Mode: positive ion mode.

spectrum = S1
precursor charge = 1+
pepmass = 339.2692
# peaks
62.0606   0.29
81.0701   0.32 C6H9+
93.0701   0.29 C7H9+
95.0855   0.21 C7H11+
107.0856   0.15 C8H11+
109.1015   0.20 C8H13+
119.0857   0.18 C9H11+
121.1014   0.20
133.0650   0.43 C9H9O+
135.1171   0.28 C10H15+
145.1013   0.17 C11H13+
149.0963   0.34 C10H13O+
171.1173   0.23 C13H15+
175.1120   0.17 C12H15O+
189.1276   0.35 C13H17O+
321.2587   0.75 C24H33+ (H2O lost)
321.2987   0.29
339.2689   1.00 precursor
Assignment: Ion formula probably C24H35O+. It comes off at 4.8 min.

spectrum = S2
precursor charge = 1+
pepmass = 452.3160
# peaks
72.0812   0.08 C4H10N+
81.0703   0.11 C6H9+
86.0967   0.33 C5H12N+
93.0701   0.07 C7H9+
95.0858   0.08 C7H11+
100.0759   1.00 C5H10NO+
101.0793   0.28
104.1072   0.77 C5H14NO+
109.1014   0.08 C8H13+
125.0001   0.18 C2H6O4P+
140.0684   0.12
149.0965   0.08 C10H13O+
181.0262   0.10 C5H10O5P+
184.0736   0.20 C5H15NO4P+
311.2585   0.16 C19H35O3+
321.2991   0.10
335.3146   0.07
452.3147   0.24 precursor
Assignment: A weak lead: LPC O-14:1, C22H46NO6P, [M+H]+. It comes off at 4.8 min.

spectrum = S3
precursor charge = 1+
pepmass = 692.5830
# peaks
252.2689   0.07 C17H34N+
264.2690   0.05 C18H34N+
282.2796   1.00 C18H36NO+
283.2830   0.18
300.2902   0.12 C18H38NO2+
Assignment: Ion formula probably C42H78NO6+. A better scan would help confirm this. It comes off at 4.8 min.

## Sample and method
Organism or sample type: Mus musculus
MS platform: Q Exactive
Preparation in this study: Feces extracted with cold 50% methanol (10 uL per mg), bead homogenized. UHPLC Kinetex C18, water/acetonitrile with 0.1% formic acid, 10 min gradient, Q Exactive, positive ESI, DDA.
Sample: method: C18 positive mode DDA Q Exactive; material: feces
Project: Maternal Infant Mouse Antibiotics
Accession: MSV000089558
